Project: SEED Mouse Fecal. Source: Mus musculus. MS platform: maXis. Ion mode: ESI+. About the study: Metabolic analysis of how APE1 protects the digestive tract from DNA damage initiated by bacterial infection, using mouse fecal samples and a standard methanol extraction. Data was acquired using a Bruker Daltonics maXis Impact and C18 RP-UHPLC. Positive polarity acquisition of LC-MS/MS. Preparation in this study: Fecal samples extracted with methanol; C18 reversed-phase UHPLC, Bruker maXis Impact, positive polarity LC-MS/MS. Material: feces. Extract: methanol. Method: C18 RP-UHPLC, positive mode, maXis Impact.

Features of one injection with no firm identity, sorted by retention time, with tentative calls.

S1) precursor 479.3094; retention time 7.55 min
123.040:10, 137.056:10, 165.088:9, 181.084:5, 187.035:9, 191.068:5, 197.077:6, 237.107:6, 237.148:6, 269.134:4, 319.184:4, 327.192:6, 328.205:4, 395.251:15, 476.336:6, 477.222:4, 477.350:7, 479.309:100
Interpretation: Ranked ion formulas (unconfirmed): C26H43N2O6+ (score 0.15, explains 81%). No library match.

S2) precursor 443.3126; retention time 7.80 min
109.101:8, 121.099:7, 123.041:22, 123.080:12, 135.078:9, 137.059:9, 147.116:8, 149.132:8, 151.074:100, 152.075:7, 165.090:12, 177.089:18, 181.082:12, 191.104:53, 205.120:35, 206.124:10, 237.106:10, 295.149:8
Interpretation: [M+H]+ of C28H42O4; a weak lead is CC(=CCCC1(C)CCc2c(C)c(O)cc(C)c2O1)CCC=C(C)CCCC(C)C(=O)O or something close to it. Likely class: Prenol lipids. Confidence 0.51.
Possible structures for C28H42O4 [M+H]+ (probability): 0.08 CC(=CCCC1(C)CCc2c(C)c(O)cc(C)c2O1)CCC=C(C)CCCC(C)C(=O)O | 0.08 COc1cc(C)c2c(c1)CCC(C)(CCC=C(C)CCC=C(C)CCCC(C)C(=O)O)O2 | 0.07 CC(=CCCC1(C)CCc2cc(O)c(C)c(C)c2O1)CCC=C(C)CCCC(C)C(=O)O (in silico) | 0.04 COC(=O)C(C)CCCC(C)=CCCC(C)=CCCC1(C)CCc2cc(O)cc(C)c2O1 | 0.73 not listed
Assigned peaks: m/z 205.120 C13H17O2+ | m/z 191.104 C12H15O2+ | m/z 177.089 C11H13O2+ | m/z 165.090 C10H13O2+ | m/z 151.074 C9H11O2+ | m/z 149.132 C11H17+ | m/z 147.116 C11H15+ | m/z 137.059 C8H9O2+ | m/z 123.080 C8H11O+ | m/z 121.099 C9H13+ | m/z 109.101 C8H13+

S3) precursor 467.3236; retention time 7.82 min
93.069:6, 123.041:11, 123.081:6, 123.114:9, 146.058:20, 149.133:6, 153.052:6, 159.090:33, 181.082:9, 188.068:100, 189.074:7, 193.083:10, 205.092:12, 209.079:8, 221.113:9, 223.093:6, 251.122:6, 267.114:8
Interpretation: Probably FA 18:2 amide of tryptophan, C29H42N2O3, as [M+H]+. Confidence 0.76.
Assigned peaks: m/z 267.114 C16H15N2O2+ | m/z 188.068 C11H10NO2+ | m/z 159.090 C10H11N2+ | m/z 149.133 C11H17+ | m/z 146.058 C9H8NO+ | m/z 123.081 C8H11O+ | m/z 93.069 C7H9+

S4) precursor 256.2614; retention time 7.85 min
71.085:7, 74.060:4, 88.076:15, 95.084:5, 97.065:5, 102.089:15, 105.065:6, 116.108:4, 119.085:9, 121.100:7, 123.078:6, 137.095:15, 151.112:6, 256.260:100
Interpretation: Likely formula C16H33NO ([M+H]+, ion C16H34NO+).

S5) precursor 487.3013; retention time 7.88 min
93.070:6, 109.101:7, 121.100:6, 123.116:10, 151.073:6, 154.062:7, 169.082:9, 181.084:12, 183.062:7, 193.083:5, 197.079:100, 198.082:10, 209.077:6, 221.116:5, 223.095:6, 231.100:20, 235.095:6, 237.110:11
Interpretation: Tentative composition C29H43O6+. Confidence 0.75.
Assigned peaks: m/z 237.110 C13H17O4+ | m/z 235.095 C13H15O4+ | m/z 231.100 C14H15O3+ | m/z 223.095 C12H15O4+ | m/z 221.116 C13H17O3+ | m/z 197.079 C10H13O4+ | m/z 181.084 C10H13O3+ | m/z 123.116 C9H15+ | m/z 121.100 C9H13+ | m/z 109.101 C8H13+ | m/z 93.070 C7H9+

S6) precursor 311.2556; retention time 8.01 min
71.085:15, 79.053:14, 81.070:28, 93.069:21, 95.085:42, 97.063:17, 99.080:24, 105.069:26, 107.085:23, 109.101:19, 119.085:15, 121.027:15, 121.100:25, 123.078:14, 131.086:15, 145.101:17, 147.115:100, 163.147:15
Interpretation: A weak lead: FA 18:2;O methyl ester, C19H34O3, [M+H]+. Confidence 0.51.
Assigned peaks: m/z 163.147 C12H19+ | m/z 147.115 C11H15+ | m/z 145.101 C11H13+ | m/z 131.086 C10H11+ | m/z 123.078 C8H11O+ | m/z 121.100 C9H13+ | m/z 119.085 C9H11+ | m/z 109.101 C8H13+ | m/z 107.085 C8H11+ | m/z 105.069 C8H9+ | m/z 99.080 C6H11O+ | m/z 97.063 C6H9O+ | m/z 95.085 C7H11+ | m/z 93.069 C7H9+ | m/z 81.070 C6H9+ | m/z 79.053 C6H7+ | m/z 71.085 C5H11+

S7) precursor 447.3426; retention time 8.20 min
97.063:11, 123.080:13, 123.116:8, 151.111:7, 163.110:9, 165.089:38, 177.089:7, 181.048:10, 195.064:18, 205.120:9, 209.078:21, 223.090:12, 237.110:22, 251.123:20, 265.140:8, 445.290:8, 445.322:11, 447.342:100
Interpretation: Tentative composition C26H48NaO4+. This scan alone may not settle the call. Confidence 0.82.
Possible structures for C26H48O4 [M+Na]+ (probability): 0.17 DINCH, CC(C)CCCCCCOC(=O)C1CCCCC1C(=O)OCCCCCCC(C)C | 0.83 not listed
Assigned peaks: m/z 447.342 C26H48NaO4+ (precursor) | m/z 265.140 C13H22NaO4+ | m/z 251.123 C12H20NaO4+ | m/z 209.078 C9H14NaO4+ | m/z 151.111 C10H15O+ | m/z 123.116 C9H15+ | m/z 123.080 C8H11O+

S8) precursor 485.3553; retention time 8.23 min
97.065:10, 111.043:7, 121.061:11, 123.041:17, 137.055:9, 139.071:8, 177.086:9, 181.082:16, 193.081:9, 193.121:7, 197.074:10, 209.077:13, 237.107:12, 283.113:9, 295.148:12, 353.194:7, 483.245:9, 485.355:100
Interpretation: Tentative composition C29H50NaO4+. Another ion of the same compound would help confirm this. Confidence 0.70.
Assigned peaks: m/z 485.355 C29H50NaO4+ (precursor) | m/z 237.107 C11H18NaO4+ | m/z 209.077 C9H14NaO4+ | m/z 181.082 C8H14NaO3+ | m/z 139.071 C6H12NaO2+ | m/z 137.055 C6H10NaO2+ | m/z 123.041 C5H8NaO2+ | m/z 121.061 C6H10NaO+ | m/z 111.043 C6H7O2+ | m/z 97.065 C6H9O+

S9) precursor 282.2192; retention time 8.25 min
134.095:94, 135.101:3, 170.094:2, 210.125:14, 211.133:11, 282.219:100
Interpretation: [M+H]+ of C20H27N; best candidate, uncertain: N-phenyl-4-(2,4,4-trimethylpentan-2-yl)aniline, CC(C)(C)CC(C)(C)c1ccc(Nc2ccccc2)cc1. Confidence 0.58.
Possible structures for C20H27N [M+H]+ (probability): 0.58 N-phenyl-4-(2,4,4-trimethylpentan-2-yl)aniline, CC(C)(C)CC(C)(C)c1ccc(Nc2ccccc2)cc1 | 0.10 DBDPA, CC(C)(C)c1ccc(Nc2ccc(C(C)(C)C)cc2)cc1 | 0.06 4-(2-methylheptan-2-yl)-N-phenylaniline, CCCCCC(C)(C)c1ccc(Nc2ccccc2)cc1 | 0.26 not listed
Assigned peaks: m/z 282.219 C20H28N+ (precursor) | m/z 210.125 C15H16N+ loss of C5H12 | m/z 134.095 C9H12N+

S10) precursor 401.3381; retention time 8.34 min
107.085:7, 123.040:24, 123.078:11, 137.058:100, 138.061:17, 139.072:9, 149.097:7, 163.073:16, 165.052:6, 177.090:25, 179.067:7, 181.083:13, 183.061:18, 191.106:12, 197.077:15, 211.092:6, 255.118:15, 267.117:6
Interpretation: Ion formula C27H45O2+; adduct and structure open. Likely class: Prenol lipids. This scan alone may not settle the call. Confidence 0.95.
Possible structures for C27H44O2 [M+H]+ (probability): 0.30 CC(=CCCC1(C)CCc2cc(O)cc(C)c2O1)CCCC(C)CCCC(C)C | 0.70 not listed
Assigned peaks: m/z 191.106 C12H15O2+ | m/z 177.090 C11H13O2+ | m/z 137.058 C8H9O2+ | m/z 107.085 C8H11+

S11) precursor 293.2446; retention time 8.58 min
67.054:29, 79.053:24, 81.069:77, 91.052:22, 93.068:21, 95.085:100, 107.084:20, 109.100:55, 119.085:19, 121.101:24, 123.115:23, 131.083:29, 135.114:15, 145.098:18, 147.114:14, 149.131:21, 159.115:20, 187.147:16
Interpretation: Likely formula C19H32O2 ([M+H]+, ion C19H33O2+). Confidence 0.90.
Assigned peaks: m/z 159.115 C12H15+ | m/z 149.131 C11H17+ | m/z 121.101 C9H13+ | m/z 119.085 C9H11+ | m/z 109.100 C8H13+ | m/z 107.084 C8H11+ | m/z 95.085 C7H11+ | m/z 93.068 C7H9+ | m/z 81.069 C6H9+ | m/z 79.053 C6H7+ | m/z 67.054 C5H7+

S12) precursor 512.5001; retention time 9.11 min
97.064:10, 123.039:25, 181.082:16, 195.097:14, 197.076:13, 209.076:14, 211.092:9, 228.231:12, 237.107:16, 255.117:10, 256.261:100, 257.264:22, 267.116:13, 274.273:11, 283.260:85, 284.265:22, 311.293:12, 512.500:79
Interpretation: Tentative composition C32H66NO3+. Confidence 0.65.
Assigned peaks: m/z 512.500 C32H66NO3+ (precursor) | m/z 311.293 C20H39O2+ | m/z 283.260 C18H35O2+ | m/z 274.273 C16H36NO2+ | m/z 256.261 C16H34NO+ | m/z 228.231 C14H30NO+ | m/z 97.064 C6H9O+

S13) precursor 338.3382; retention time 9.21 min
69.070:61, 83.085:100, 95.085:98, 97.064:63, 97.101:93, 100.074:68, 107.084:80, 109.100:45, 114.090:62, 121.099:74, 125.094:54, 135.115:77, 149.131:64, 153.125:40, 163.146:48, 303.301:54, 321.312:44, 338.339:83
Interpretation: A weak lead: FA 22:1 amide, C22H43NO, [M+H]+. Confidence 0.51.
Assigned peaks: m/z 338.339 C22H44NO+ (precursor) | m/z 321.312 C22H41O+ loss of NH3 | m/z 303.301 C22H39+ loss of H2O + NH3 | m/z 163.146 C12H19+ | m/z 149.131 C11H17+ | m/z 135.115 C10H15+ | m/z 125.094 C8H13O+ | m/z 114.090 C6H12NO+ | m/z 109.100 C8H13+ | m/z 107.084 C8H11+ | m/z 100.074 C5H10NO+ | m/z 97.101 C7H13+ | m/z 97.064 C6H9O+ | m/z 95.085 C7H11+ | m/z 83.085 C6H11+ | m/z 69.070 C5H9+

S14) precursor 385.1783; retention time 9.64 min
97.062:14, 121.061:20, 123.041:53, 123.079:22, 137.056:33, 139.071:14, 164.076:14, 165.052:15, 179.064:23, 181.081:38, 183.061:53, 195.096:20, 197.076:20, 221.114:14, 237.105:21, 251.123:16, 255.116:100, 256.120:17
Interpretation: Tentative composition C17H30NaO8+. Confidence 0.60.
Assigned peaks: m/z 251.123 C12H20NaO4+ | m/z 221.114 C11H18NaO3+ | m/z 183.061 C7H12NaO4+ | m/z 181.081 C8H14NaO3+ | m/z 165.052 C7H10NaO3+ | m/z 139.071 C6H12NaO2+ | m/z 137.056 C6H10NaO2+ | m/z 123.079 C8H11O+ | m/z 123.041 C5H8NaO2+ | m/z 121.061 C6H10NaO+ | m/z 97.062 C4H10NaO+

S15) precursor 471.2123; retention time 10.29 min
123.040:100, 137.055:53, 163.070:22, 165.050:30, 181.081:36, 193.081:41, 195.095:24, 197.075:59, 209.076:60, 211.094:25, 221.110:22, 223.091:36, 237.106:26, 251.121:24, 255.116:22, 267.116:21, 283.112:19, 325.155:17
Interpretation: Neutral losses: C6H10O4 to 325.155. Ranked ion formulas (unconfirmed): C25H31N2O7+ (score 0.11, explains 92%). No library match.
